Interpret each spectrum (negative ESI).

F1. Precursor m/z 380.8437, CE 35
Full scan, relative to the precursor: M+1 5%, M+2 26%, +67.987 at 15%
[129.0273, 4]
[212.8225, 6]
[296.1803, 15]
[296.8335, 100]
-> Reads as inorganic or metal-containing ion. RT = 10.6 min

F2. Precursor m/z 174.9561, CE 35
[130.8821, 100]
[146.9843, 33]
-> Reads as inorganic or metal-containing ion. A better scan would help confirm this. RT = 10.3 min

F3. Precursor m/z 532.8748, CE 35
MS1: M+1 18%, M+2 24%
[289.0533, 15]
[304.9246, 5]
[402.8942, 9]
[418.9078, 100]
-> Reads as inorganic or metal-containing ion. RT = 9.9 min

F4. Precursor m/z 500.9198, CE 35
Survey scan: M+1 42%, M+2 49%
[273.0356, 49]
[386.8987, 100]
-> Reads as inorganic or metal-containing ion. A better scan would help confirm this. RT = 10.0 min

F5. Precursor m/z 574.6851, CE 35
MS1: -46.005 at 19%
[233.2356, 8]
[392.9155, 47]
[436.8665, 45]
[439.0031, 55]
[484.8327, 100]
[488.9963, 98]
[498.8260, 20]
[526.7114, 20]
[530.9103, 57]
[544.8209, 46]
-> Reads as inorganic or metal-containing ion. RT = 11.0 min

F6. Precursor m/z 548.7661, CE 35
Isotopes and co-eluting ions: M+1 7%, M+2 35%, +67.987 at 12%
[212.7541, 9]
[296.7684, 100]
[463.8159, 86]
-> Reads as inorganic or metal-containing ion. RT = 11.2 min

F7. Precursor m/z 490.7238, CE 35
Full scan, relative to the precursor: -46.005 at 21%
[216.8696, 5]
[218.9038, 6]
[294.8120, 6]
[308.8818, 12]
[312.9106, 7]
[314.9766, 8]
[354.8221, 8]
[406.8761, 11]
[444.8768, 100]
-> Reads as inorganic or metal-containing ion. RT = 11.0 min

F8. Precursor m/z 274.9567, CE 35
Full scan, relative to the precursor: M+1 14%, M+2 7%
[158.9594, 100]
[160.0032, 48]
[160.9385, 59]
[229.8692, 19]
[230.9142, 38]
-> Reads as inorganic or metal-containing ion. RT = 10.0 min

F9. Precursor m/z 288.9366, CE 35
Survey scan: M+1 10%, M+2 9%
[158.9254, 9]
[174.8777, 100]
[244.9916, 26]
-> Reads as inorganic or metal-containing ion. RT = 9.9 min

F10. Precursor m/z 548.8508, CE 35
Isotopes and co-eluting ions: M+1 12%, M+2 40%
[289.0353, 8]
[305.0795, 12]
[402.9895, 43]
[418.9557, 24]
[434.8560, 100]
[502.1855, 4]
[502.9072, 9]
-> Reads as inorganic or metal-containing ion. A better scan would help confirm this. RT = 10.3 min

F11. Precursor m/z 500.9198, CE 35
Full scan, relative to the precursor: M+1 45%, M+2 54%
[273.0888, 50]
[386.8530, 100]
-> Reads as inorganic or metal-containing ion. A better scan would help confirm this. RT = 10.0 min

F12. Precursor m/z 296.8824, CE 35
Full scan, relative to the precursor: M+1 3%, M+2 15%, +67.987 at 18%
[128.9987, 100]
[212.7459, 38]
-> Reads as inorganic or metal-containing ion. A better scan would help confirm this. RT = 10.6 min

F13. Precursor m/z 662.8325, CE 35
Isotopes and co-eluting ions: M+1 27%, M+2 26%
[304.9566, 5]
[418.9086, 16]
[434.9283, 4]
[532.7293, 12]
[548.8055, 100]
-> Reads as inorganic or metal-containing ion. RT = 9.9 min

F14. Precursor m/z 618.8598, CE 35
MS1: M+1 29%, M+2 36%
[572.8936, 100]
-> Reads as inorganic or metal-containing ion. RT = 10.2 min

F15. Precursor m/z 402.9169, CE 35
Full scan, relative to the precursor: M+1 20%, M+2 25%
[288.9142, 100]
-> Reads as inorganic or metal-containing ion. A better scan would help confirm this. RT = 9.9 min

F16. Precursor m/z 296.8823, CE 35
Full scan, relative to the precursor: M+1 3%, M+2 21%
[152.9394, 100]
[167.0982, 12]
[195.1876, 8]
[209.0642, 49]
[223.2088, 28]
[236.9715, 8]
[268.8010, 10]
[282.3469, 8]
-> Reads as inorganic or metal-containing ion. A better scan would help confirm this. RT = 11.2 min

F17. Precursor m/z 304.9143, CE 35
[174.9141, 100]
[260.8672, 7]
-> Reads as inorganic or metal-containing ion. RT = 9.8 min

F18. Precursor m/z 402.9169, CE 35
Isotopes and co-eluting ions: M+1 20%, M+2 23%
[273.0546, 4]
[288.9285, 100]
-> Reads as inorganic or metal-containing ion. A better scan would help confirm this. RT = 9.9 min

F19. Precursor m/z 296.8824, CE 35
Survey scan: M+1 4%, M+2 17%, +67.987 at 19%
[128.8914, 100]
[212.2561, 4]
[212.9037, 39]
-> Reads as inorganic or metal-containing ion. RT = 10.6 min

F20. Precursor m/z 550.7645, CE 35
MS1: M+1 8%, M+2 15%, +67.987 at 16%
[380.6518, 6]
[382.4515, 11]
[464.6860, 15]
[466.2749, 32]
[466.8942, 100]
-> Reads as inorganic or metal-containing ion. RT = 10.9 min

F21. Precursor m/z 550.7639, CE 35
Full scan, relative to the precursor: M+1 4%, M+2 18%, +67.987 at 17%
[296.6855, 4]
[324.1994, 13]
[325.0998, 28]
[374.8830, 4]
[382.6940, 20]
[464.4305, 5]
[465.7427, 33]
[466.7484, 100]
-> Reads as inorganic or metal-containing ion. RT = 11.3 min

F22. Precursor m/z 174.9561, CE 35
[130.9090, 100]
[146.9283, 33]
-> Reads as inorganic or metal-containing ion. A better scan would help confirm this. RT = 10.3 min

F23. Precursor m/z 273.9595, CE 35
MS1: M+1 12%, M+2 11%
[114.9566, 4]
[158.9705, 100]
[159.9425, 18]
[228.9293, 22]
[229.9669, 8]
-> Reads as inorganic or metal-containing ion. RT = 10.1 min

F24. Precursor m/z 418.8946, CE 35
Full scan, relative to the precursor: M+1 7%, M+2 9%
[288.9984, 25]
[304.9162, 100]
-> Reads as inorganic or metal-containing ion. RT = 10.0 min

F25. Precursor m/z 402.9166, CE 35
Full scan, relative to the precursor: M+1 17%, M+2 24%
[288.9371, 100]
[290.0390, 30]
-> Reads as inorganic or metal-containing ion. A better scan would help confirm this. RT = 10.2 min

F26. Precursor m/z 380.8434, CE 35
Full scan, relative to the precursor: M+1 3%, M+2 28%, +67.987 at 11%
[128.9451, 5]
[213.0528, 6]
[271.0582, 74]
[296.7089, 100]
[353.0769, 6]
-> Reads as inorganic or metal-containing ion. A better scan would help confirm this. RT = 11.2 min

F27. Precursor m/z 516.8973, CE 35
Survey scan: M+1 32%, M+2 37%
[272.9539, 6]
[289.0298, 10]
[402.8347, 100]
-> Reads as inorganic or metal-containing ion. A better scan would help confirm this. RT = 9.9 min

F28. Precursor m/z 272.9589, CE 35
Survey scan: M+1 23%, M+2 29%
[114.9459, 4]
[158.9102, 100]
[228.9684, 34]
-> Reads as inorganic or metal-containing ion. A better scan would help confirm this. RT = 10.4 min

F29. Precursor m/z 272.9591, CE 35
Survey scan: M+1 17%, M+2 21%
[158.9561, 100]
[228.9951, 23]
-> Reads as inorganic or metal-containing ion. A better scan would help confirm this. RT = 9.9 min

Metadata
Listed for the study as a whole: Petroselinum crispum, blank sample
Acquired on: LTQ-FT (Thermo Fisher Scientific)
Run details: cultivar: Paramount; treatment: greenhouse grown, 15N labeled; organism: Petroselinum crispum; tissue: shoot
Data set: LC-MS analysis of parsley
